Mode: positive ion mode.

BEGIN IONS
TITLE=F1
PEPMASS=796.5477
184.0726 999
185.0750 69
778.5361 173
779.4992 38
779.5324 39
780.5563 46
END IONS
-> Probably PC 36:5;O, C44H78NO9P, as [M+H]+. Confidence 0.88. It comes off at 3.0 min. Energy setting: 20.
Peaks:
184.0726 C5H15NO4P+
778.5361 C44H77NO8P+ loss of H2O

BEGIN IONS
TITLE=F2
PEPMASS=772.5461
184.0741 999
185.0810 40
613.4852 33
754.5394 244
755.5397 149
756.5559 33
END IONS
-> A weak lead: PC 34:3;O, C42H78NO9P, [M+H]+. This spectrum alone may not be enough to confirm it. Confidence 0.55. It comes off at 3.1 min. Energy setting: 20.
Peaks:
184.0741 C5H15NO4P+
185.0810 C9H13O4+
754.5394 C42H77NO8P+ loss of H2O

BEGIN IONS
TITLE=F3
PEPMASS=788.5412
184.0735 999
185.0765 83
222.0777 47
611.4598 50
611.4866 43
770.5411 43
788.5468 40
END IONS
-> Probably PS 36:2, C42H78NO10P, as [M+H]+. Confidence 0.81. It comes off at 3.1 min. Energy setting: 20.
Peaks:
184.0735 C5H15NO4P+
222.0777 C11H12NO4+
611.4598 C39H64O3P+
611.4866 C36H67O7+
788.5468 C42H79NO10P+ precursor

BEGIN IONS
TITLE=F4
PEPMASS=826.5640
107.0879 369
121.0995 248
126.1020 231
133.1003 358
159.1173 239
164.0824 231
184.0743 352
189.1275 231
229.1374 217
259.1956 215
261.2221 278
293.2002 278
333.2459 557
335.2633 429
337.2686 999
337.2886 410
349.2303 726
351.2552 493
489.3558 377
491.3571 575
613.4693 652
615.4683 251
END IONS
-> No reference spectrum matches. No formula scored well. Small ions: 159.1173 C12H15+, 126.1020 C6H12N3+. It comes off at 3.1 min. Energy setting: 20.

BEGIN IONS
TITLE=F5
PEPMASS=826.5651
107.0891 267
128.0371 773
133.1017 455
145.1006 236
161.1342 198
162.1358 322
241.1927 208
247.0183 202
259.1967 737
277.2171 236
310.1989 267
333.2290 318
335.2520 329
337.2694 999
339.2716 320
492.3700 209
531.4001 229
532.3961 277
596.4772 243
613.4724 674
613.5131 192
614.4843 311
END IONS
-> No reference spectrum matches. No formula scored well. Small ions: 145.1006 C11H13+, 133.1017 C10H13+. It comes off at 3.2 min. Energy setting: 20.

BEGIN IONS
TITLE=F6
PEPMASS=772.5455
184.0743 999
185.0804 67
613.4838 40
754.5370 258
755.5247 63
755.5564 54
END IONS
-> Best ion formula, uncertain: C42H79NO9P+. This ion alone may not settle the call. Confidence 0.55. It comes off at 3.2 min. Energy setting: 20.
Peaks:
184.0743 C5H15NO4P+
754.5370 C42H77NO8P+ loss of H2O
755.5247 C42H76O9P+ loss of NH3

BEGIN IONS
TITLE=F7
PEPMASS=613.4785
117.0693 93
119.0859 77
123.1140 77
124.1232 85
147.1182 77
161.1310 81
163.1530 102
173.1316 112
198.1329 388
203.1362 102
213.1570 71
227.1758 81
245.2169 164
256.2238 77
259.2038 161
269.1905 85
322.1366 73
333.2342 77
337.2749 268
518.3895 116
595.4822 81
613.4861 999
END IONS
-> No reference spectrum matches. No formula scored well. Small ions: 119.0859 C9H11+, 117.0693 C9H9+. It comes off at 3.2 min. Energy setting: 20.

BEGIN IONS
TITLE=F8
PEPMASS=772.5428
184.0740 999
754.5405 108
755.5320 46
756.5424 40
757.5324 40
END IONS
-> Probably PC 34:3;O, C42H78NO9P, as [M+H]+. A better scan would help confirm this. Confidence 0.80. It comes off at 3.2 min. Energy setting: 20.
Peaks:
184.0740 C5H15NO4P+
754.5405 C42H77NO8P+ loss of H2O

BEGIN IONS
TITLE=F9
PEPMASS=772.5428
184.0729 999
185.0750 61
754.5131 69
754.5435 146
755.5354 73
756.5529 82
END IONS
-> Probably PC 34:3;O, C42H78NO9P, as [M+H]+. A better scan would help confirm this. Confidence 0.81. It comes off at 3.2 min. Energy setting: 20.
Peaks:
184.0729 C5H15NO4P+

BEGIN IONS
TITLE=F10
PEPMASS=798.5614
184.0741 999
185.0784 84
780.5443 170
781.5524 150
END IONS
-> Best ion formula, uncertain: C44H81NO9P+. This spectrum alone may not be enough to confirm it. Confidence 0.50. It comes off at 3.2 min. Energy setting: 20.
Peaks:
184.0741 C5H15NO4P+

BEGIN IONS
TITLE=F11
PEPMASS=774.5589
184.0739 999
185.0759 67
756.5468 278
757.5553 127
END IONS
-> Likely formula C42H80NO9P ([M+H]+, ion C42H81NO9P+). Likely class: Glycerophospholipids. A better scan would help confirm this. Confidence 0.90. It comes off at 3.2 min. Energy setting: 20.
Peaks:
184.0739 C5H15NO4P+

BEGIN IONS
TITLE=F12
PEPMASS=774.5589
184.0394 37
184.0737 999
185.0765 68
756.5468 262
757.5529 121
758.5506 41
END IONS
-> Likely formula C42H80NO9P ([M+H]+, ion C42H81NO9P+). Likely class: Glycerophospholipids. Confidence 0.78. It comes off at 3.3 min. Energy setting: 20.
Peaks:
184.0737 C5H15NO4P+

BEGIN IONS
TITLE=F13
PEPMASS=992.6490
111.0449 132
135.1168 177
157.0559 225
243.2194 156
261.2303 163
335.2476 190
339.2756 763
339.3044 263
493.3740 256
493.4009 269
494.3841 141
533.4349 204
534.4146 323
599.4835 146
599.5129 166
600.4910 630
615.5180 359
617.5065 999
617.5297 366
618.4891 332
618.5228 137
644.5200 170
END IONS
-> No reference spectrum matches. No formula scored well. Small ions: 135.1168 C10H15+, 111.0449 C6H7O2+. It comes off at 3.3 min. Energy setting: 20.

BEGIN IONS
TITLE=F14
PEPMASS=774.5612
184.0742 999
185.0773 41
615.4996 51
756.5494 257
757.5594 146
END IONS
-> Likely formula C42H80NO9P ([M+H]+, ion C42H81NO9P+). Likely class: Glycerophospholipids. Confidence 0.79. It comes off at 3.3 min. Energy setting: 20.
Peaks:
184.0742 C5H15NO4P+
615.4996 C39H67O5+
756.5494 C42H79NO8P+ loss of H2O
757.5594 C42H80NO8P+•

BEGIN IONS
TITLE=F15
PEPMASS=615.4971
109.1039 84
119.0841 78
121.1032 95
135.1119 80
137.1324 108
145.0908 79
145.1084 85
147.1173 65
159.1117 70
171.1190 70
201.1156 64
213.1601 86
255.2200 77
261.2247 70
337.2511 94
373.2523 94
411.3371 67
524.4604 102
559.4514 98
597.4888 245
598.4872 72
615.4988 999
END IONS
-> Best ion formula, uncertain: C39H67O5+. A better scan would help confirm this. It comes off at 3.3 min. Energy setting: 20.

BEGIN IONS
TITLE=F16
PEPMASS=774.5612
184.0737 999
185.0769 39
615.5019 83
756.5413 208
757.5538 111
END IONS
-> A weak lead: PC 34:2;O, C42H80NO9P, [M+H]+. Confidence 0.77. It comes off at 3.3 min. Energy setting: 20.
Peaks:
184.0737 C5H15NO4P+
615.5019 C39H67O5+

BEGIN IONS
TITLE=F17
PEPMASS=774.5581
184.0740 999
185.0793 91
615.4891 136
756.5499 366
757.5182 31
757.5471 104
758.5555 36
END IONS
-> A weak lead: PC 34:2;O, C42H80NO9P, [M+H]+. Confidence 0.80. It comes off at 3.3 min. Energy setting: 20.
Peaks:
184.0740 C5H15NO4P+
615.4891 C39H68O3P+
756.5499 C42H79NO8P+ loss of H2O

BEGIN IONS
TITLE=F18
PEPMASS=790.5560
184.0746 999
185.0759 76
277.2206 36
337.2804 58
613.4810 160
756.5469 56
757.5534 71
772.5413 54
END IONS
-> Likely formula C42H80NO10P ([M+H]+, ion C42H81NO10P+). Likely class: Glycerophospholipids. Confidence 0.89. It comes off at 3.3 min. Energy setting: 20.

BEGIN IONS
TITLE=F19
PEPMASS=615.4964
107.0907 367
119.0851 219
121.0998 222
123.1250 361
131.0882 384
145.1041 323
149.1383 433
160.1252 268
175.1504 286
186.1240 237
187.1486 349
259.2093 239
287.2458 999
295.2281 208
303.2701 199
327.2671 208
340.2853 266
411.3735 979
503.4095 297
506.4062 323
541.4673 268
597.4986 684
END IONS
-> Best ion formula, uncertain: C39H67O5+. A better scan would help confirm this. It comes off at 3.3 min. Energy setting: 20.

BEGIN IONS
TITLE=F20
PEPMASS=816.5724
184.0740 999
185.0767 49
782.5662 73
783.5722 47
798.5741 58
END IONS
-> Best ion formula, uncertain: C44H83NO10P+. This spectrum alone may not be enough to confirm it. Confidence 0.83. It comes off at 3.3 min. Energy setting: 20.
Peaks:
184.0740 C5H15NO4P+

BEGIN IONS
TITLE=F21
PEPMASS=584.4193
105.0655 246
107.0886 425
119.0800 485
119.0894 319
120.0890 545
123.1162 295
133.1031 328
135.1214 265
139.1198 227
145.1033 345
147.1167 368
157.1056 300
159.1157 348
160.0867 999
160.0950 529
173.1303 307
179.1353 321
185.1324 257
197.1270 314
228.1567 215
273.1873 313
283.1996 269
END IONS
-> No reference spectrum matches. No formula scored well. Small ions: 147.1167 C11H15+, 123.1162 C9H15+, 105.0655 C3H9N2O2+. It comes off at 3.3 min. Energy setting: 20.

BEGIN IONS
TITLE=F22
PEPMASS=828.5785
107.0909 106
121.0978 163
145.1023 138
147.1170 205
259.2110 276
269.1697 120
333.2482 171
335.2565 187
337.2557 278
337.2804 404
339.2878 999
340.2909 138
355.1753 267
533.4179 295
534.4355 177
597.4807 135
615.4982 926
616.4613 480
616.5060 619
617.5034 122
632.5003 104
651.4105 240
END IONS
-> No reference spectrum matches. No formula scored well. Small ions: 147.1170 C11H15+, 145.1023 C11H13+. It comes off at 3.3 min. Energy setting: 20.

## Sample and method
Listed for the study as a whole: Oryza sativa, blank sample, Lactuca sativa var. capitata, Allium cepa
Instrument: Waters Xevo G2 Q-Tof
Sample: tissue: fruit storage parenchyma(fruit flesh); organism: Cucurbita maxima
Study: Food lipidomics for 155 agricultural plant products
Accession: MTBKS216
